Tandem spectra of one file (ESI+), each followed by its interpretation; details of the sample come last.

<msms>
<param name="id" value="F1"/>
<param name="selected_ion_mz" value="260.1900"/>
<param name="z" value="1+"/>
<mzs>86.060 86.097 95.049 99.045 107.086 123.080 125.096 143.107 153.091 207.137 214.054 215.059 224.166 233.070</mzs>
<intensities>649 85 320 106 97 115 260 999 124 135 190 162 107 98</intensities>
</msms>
Fragments with one fitting formula: 86.097 C5H12N+. No formula scored well. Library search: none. RT 1.3 min.

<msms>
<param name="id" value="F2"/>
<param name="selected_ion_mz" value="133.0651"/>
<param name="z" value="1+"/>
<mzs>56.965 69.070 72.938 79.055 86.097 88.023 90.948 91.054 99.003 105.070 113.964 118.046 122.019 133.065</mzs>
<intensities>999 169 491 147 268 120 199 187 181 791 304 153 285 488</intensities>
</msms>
Neutral losses: CO to 105.070, C2H2O to 91.054. Fragments with one fitting formula: 105.070 C8H9+, 91.054 C7H7+, 86.097 C5H12N+, 79.055 C6H7+, 69.070 C5H9+. No formula scored well. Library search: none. RT 1.3 min.

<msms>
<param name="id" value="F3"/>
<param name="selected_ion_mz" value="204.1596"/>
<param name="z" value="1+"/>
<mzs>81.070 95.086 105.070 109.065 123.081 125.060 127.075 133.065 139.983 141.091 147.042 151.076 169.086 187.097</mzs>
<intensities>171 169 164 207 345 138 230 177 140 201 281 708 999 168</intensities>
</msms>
C10H22NO3+; most likely C10H18O3 as [M+NH4]+. No structure assigned. Some main peaks are unassigned, so the spectrum may be mixed. RT 1.3 min.

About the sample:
Organism: Homo sapiens
Mass spectrometer: Q Exactive
Clinical group: healthy
Method: C18 positive ESI, Q Exactive
Extract: ethanol-water (9:1)
Material: feces
Study: Amerindians UrbanizationGradient
MassIVE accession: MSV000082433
